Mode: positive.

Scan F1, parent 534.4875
strong (>30%): 306.2786 [C20H36NO+] 62.0602 [C2H8NO+]
medium (5-30%): 324.2889 [C20H38NO2+] 307.2836 254.2474 [C16H32NO+]
weak (<5%): 325.2928 278.2478 272.2592 121.1011 109.1011 98.0600 97.1012 95.0853 83.0852 81.0697 [C6H9+] 69.0700 67.0541
Annotation: Ion C34H64NO3+, likely [M+H]+ of C34H63NO3; structure open. Estimated probability 0.86. Elutes at 10.7 min.
Candidates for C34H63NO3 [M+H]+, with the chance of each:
- 0.17 CCCCCC=CCC=CCCCCCCCC(=O)NCCOC(=O)CCCCCCCCCCCCC (in silico)
- 0.03 CCCCCC=CCC=CCCCCCCCC(=O)OCCNC(=O)CCCCCCCCCCCCC (in silico)
- 0.80 other

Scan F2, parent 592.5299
strong (>30%): 313.2727 [C19H37O3+] 280.2632 [C18H34NO+] 276.2679 [C19H34N+] 261.2206 [C18H29O+] 135.1165 [C10H15+] 121.1010 [C9H13+] 109.1010 [C8H13+] 107.0853 [C8H11+] 105.0698 [C8H9+] 97.1011 [C7H13+] 95.0854 [C7H11+] 93.0697 [C7H9+] 85.1010 [C6H13+] 83.0854 [C6H11+] 81.0698 [C6H9+] 79.0541 [C6H7+] 71.0855 [C5H11+] 69.0699 [C5H9+] 67.0542 [C5H7+] 57.0701 [C4H9+]
medium (5-30%): 556.5120 538.4988 [C37H64NO+ (loss of 3 H2O)] 335.2563 [C21H35O3+] 314.2772 263.2581 262.2527 [C18H32N+] 259.2422 [C19H31+] 243.2096 [C18H27+] 149.1321 [C11H17+] 147.1164 [C11H15+] 137.1322 [C10H17+] 133.1010 123.1166 [C9H15+] 119.0853 [C9H11+] 111.1167 [C8H15+] 55.0545 [C4H7+]
Annotation: Best ion formula, uncertain: C37H70NO4+. Estimated probability 0.81. Elutes at 10.6 min.

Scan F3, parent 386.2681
strong (>30%): 386.2677 [precursor] 368.2572 [C24H34NO2+ (loss of H2O)] 214.1070 170.1173 [C9H16NO2+]
medium (5-30%): 369.2610 358.1928 215.1099 199.1477 [C15H19+] 196.1330 [C11H18NO2+] 196.0964 [C10H14NO3+] 191.1792 [C14H23+] 189.1632 [C14H21+] 182.1174 [C10H16NO2+] 175.1477 [C13H19+] 173.1321 [C13H17+] 119.0853 [C9H11+] 95.0854 [C7H11+]
weak (<5%): 358.2733 [C23H36NO2+ (loss of CO)] 311.1870 247.1665 217.1583 187.1477 174.1357 171.1204 149.1321 147.1165 [C11H15+] 145.1008 [C11H13+] 140.0337 135.1163 [C10H15+] 121.1009 [C9H13+] 109.1010 107.0858 105.0700 97.0646 93.0693 81.0699
Annotation: Ion C24H36NO3+, likely [M+H]+ of C24H35NO3; structure open. Estimated probability 0.92. Elutes at 10.7 min.

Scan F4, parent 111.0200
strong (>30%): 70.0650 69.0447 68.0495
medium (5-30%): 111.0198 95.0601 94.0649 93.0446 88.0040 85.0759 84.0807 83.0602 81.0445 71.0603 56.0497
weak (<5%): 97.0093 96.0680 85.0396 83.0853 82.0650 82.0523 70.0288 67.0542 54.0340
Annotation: No formula scored well. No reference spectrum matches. Elutes at 10.7 min.

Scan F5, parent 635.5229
strong (>30%): 617.5116 [C39H69O5+ (loss of H2O)] 353.2675 [C21H37O4+] 339.2883 [C21H39O3+] 279.2311 [C18H31O2+] 135.1166 [C10H15+] 109.1009 [C8H13+] 95.0853 [C7H11+] 83.0853 [C6H11+] 81.0698 [C6H9+] 71.0855 [C5H11+] 69.0699 [C5H9+] 67.0542 [C5H7+]
medium (5-30%): 618.5124 495.4081 340.2921 337.2741 [C21H37O3+] 261.2206 [C18H29O+] 251.2366 [C17H31O+] 243.2106 [C18H27+] 183.1379 [C11H19O2+] 165.1272 [C11H17O+] 163.1474 [C12H19+] 153.1268 [C10H17O+] 149.1328 [C11H17+] 147.1164 [C11H15+] 133.1011 123.1170 [C9H15+] 121.1010 [C9H13+] 111.1168 [C8H15+] 107.0854 [C8H11+] 99.0804 [C6H11O+] 97.1011 [C7H13+] 93.0699 [C7H9+] 79.0541 [C6H7+] 57.0700 [C4H9+] 55.0544 [C4H7+]
Annotation: Best ion formula, uncertain: C39H71O6+. Elutes at 10.6 min.

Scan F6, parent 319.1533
strong (>30%): 319.1531 [precursor] 278.1745
medium (5-30%): 301.1426 [C18H21O4+ (loss of H2O)] 279.1777 257.1531 [C17H21O2+ (loss of CH2O3)] 246.0880 [C14H14O4+•] 223.0948 207.0648 [C11H11O4+] 197.0441 [C9H9O5+] 179.1062 [C11H15O2+] 171.0286 [C7H7O5+] 155.0336 [C7H7O4+] 153.0178 [C7H5O4+] 140.0338 133.1011 107.0853 [C8H11+] 95.0490 [C6H7O+] 79.0541 [C6H7+]
weak (<5%): 302.1451 283.1332 [C18H19O3+ (loss of 2 H2O)] 255.1375 245.0801 234.0885 229.1589 207.1003 [C12H15O3+] 205.0854 [C12H13O3+] 181.0487 [C9H9O4+] 179.0699 179.0334 [C9H7O4+] 161.0956 [C11H13O+] 154.0497 127.0385 [C6H7O3+] 125.0228 105.0697 81.0697 67.0542
Annotation: Ion C18H23O5+, likely [M+H]+ of C18H22O5; structure open. Estimated probability 0.85. Elutes at 10.8 min.

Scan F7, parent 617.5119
strong (>30%): 617.5116 [precursor] 135.1166 [C10H15+] 121.1010 [C9H13+] 109.1010 [C8H13+] 107.0853 [C8H11+] 95.0854 [C7H11+] 93.0697 [C7H9+] 83.0854 [C6H11+] 81.0697 [C6H9+] 71.0855 [C5H11+] 69.0699 [C5H9+] 67.0542 [C5H7+] 55.0545 [C4H7+]
medium (5-30%): 279.2313 [C18H31O2+] 261.2215 [C18H29O+] 251.2364 [C17H31O+] 243.2105 [C18H27+] 183.1378 [C11H19O2+] 163.1476 [C12H19+] 153.1270 [C10H17O+] 149.1321 [C11H17+] 147.1163 [C11H15+] 145.1005 [C11H13+] 137.1324 [C10H17+] 133.1010 131.0854 [C10H11+] 123.1165 [C9H15+] 119.0855 [C9H11+] 111.1167 [C8H15+] 105.0698 [C8H9+] 99.0802 [C6H11O+] 97.1010 [C7H13+] 85.1009 [C6H13+] 79.0542 [C6H7+] 57.0701 [C4H9+] 57.0336 [C3H5O+]
Annotation: Best ion formula, uncertain: C39H69O5+. Estimated probability 0.70. Elutes at 10.6 min.

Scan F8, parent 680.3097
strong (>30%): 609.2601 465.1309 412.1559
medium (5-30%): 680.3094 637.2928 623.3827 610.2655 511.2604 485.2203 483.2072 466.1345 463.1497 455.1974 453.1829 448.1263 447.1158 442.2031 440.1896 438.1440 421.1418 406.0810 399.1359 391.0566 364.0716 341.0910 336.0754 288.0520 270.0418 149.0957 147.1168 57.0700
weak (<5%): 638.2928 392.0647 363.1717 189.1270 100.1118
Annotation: By mass alone: 149.0957 C10H13O+, 147.1168 C11H15+, 57.0700 C4H9+. No formula scored well. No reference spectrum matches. Elutes at 10.7 min.

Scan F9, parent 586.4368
strong (>30%): 530.3749 [C32H53NO3P+ (loss of C4H8)] 474.3121 [C28H45NO3P+] 418.2496 [C24H37NO3P+] 362.1871 [C20H29NO3P+]
medium (5-30%): 586.4368 [precursor] 531.3779 475.3154 419.2529 306.1247 [C16H21NO3P+] 109.1010 [C8H13+] 57.0701 [C4H9+]
weak (<5%): 363.1904 342.2179 329.2107 324.2083 282.1612 250.0623 226.0986 147.1165 123.0437 119.0852 107.0854
Annotation: Ion C36H61NO3P+, likely [M+H]+ of C36H60NO3P; structure open. Likely class: Benzene and substituted derivatives. Estimated probability 0.83. Elutes at 10.7 min.
Candidates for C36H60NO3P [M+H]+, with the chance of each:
- 0.11 CCCCN(CCCC)P(=O)(Oc1ccc(C(C)(C)C)cc1C(C)(C)C)Oc1ccc(C(C)(C)C)cc1C(C)(C)C (in silico)
- 0.03 CC(C)(C)c1cc(C(C)(C)C)c(OP(N)(=O)Oc2c(C(C)(C)C)cc(C(C)(C)C)cc2C(C)(C)C)c(C(C)(C)C)c1 (in silico)
- 0.86 other

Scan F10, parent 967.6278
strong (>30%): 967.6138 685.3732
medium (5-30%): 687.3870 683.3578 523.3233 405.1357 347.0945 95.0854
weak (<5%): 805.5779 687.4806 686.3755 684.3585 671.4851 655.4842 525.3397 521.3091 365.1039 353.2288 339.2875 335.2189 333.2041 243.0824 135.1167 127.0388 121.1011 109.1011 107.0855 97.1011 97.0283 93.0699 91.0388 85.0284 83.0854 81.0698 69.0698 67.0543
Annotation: Precursor loses C6H10O5 to 805.5779. By mass alone: 135.1167 C10H15+, 127.0388 C6H7O3+, 121.1011 C9H13+, 109.1011 C8H13+, 107.0855 C8H11+, 97.1011 C7H13+, 97.0283 C5H5O2+, 95.0854 C7H11+, 93.0699 C7H9+, 91.0388 C3H7O3+, 85.0284 C4H5O2+, 83.0854 C6H11+, 81.0698 C6H9+, 69.0698 C5H9+, 67.0543 C5H7+. No formula scored well. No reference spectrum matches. Elutes at 10.7 min.

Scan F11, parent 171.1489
strong (>30%): 171.1488 [precursor] 89.0708 [C3H9N2O+ (loss of C6H10)] 72.0443 [C3H6NO+ (loss of C6H13N)]
medium (5-30%): 100.1119 [C6H14N+ (loss of C3H5NO)] 83.0853 [C6H11+ (loss of C3H8N2O)]
weak (<5%): 154.1339 153.0913 130.1590 130.0498 111.0917 102.0183 90.0741 84.0442 73.0476 69.9932 55.0544 [C4H7+]
Annotation: Ion C9H19N2O+, likely [M+H]+ of C9H18N2O; structure open. Estimated probability 0.89. Elutes at 10.8 min.
Candidates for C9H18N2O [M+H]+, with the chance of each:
- 0.28 3-Cyclohexyl-1,1-dimethylurea, CN(C)C(=O)NC1CCCCC1
- 0.72 other

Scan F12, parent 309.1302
strong (>30%): 309.1302 [precursor]
medium (5-30%): 59.0493 [C3H7O+]
weak (<5%): 265.1061 191.0695 [C11H11O3+] 168.0784 [C9H12O3+•] 136.0617 123.9644 109.1011 [C8H13+] 109.0646 [C7H9O+] 107.9977 95.0853 [C7H11+] 83.0857 [C6H11+] 81.0696 [C6H9+] 74.0680 69.0699 [C5H9+] 67.0541 [C5H7+] 57.0701 [C4H9+] 55.0545 [C4H7+] 51.0044
Annotation: Ion C14H22NaO6+, likely [M+Na]+ of C14H22O6; structure open. This scan alone may not settle the call. Estimated probability 0.70. Elutes at 10.6 min.

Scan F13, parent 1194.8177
strong (>30%): 731.4125 [C44H59O9+] 675.3497 [C40H51O9+] 619.2877 563.2257 219.1739 [C15H23O+ (piece *Cc1cc(C(C)(C)C)c(O)c(C(C)(C)C)c1)] 163.1114 [C11H15O+]
medium (5-30%): 899.6000 [C56H83O9+] 843.5369 [C52H75O9+] 841.4120 [C49H61O12+] 787.4747 [C48H67O9+] 785.3493 [C45H53O12+] 732.4156 729.2879 [C41H45O12+] 711.2774 676.3524 620.2914 564.2289 471.2364 [C27H35O7+] 415.1741 [C23H27O7+] 220.1772 205.1220 [C13H17O2+] 149.0594 [C9H9O2+] 107.0490 [C7H7O+ hydroxybenzyl] 83.0490 [C5H7O+]
weak (<5%): 1194.8209 [precursor] 897.4767 823.4022 786.3523 767.3401 730.2919 569.3091 527.2993 513.2460 457.1844 259.1685 203.1426 [C14H19O+]
Annotation: Likely Antioxidant 1010, CC(C)(C)c1cc(CCC(=O)OCC(COC(=O)CCc2cc(C(C)(C)C)c(O)c(C(C)(C)C)c2)(COC(=O)CCc2cc(C(C)(C)C)c(O)c(C(C)(C)C)c2)COC(=O)CCc2cc(C(C)(C)C)c(O)c(C(C)(C)C)c2)cc(C(C)(C)C)c1O (C73H108O12, [M+NH4]+). Estimated probability 0.84. Elutes at 10.6 min.
Candidates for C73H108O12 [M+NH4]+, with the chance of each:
- 0.84 Antioxidant 1010, CC(C)(C)c1cc(CCC(=O)OCC(COC(=O)CCc2cc(C(C)(C)C)c(O)c(C(C)(C)C)c2)(COC(=O)CCc2cc(C(C)(C)C)c(O)c(C(C)(C)C)c2)COC(=O)CCc2cc(C(C)(C)C)c(O)c(C(C)(C)C)c2)cc(C(C)(C)C)c1O
- 0.16 other

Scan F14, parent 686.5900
strong (>30%): 619.5281 [C39H71O5+ (loss of CH9NO2)] 355.2832 [C21H39O4+] 339.2885 [C21H39O3+] 109.1010 [C8H13+] 95.0854 [C7H11+] 83.0854 [C6H11+] 81.0697 [C6H9+] 69.0698 [C5H9+]
medium (5-30%): 651.5519 620.5315 601.5191 [C39H69O4+ (loss of CH11NO3)] 493.3881 369.2986 [C22H41O4+] 353.3040 [C22H41O3+] 340.2926 337.2731 [C21H37O3+] 299.2572 [C18H35O3+] 263.2358 [C18H31O+] 245.2263 [C18H29+] 149.1320 [C11H17+] 141.1271 [C9H17O+] 135.1168 [C10H15+] 133.1010 123.1166 [C9H15+] 121.1011 [C9H13+] 111.1164 [C8H15+] 107.0853 [C8H11+] 101.0709 97.1010 [C7H13+] 93.0698 [C7H9+] 74.0962 71.0855 [C5H11+] 71.0492 [C4H7O+] 67.0543 [C5H7+] 57.0701 [C4H9+] 55.0545 [C4H7+]
Annotation: Tentatively CCCCCCCCC=CCCCCCCCC(=O)OC(COCC(O)CO)COC(=O)CCCCCCCCCCCCCCC or a related isomer (C40H76O7, [M+NH4]+). Estimated probability 0.51. Elutes at 10.7 min.

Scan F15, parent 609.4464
strong (>30%): 609.4465 [precursor] 469.4002 [C30H54NaO2+]
medium (5-30%): 470.4039 194.1172 163.0362 [C7H8NaO3+]
weak (<5%): 482.3034 481.3009 454.3093 453.3062 368.2546 340.2222 283.1641 271.1649 213.1589 212.1273 204.0623 195.1208 175.1077 166.1222 157.0968 114.0547 100.1119 86.0598 58.0653
Annotation: Best ion formula, uncertain: C37H62NaO5+. Another ion of the same compound would help confirm this. Estimated probability 0.74. Elutes at 10.8 min.

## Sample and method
Organism: Alternaria
Mass spectrometer: Q Exactive
Preparation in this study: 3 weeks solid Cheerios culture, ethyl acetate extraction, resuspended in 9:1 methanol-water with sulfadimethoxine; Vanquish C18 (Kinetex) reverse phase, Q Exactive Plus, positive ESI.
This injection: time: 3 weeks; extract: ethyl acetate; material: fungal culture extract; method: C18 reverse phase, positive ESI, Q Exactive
Study: Chemical and Genetic Fungal Diversity
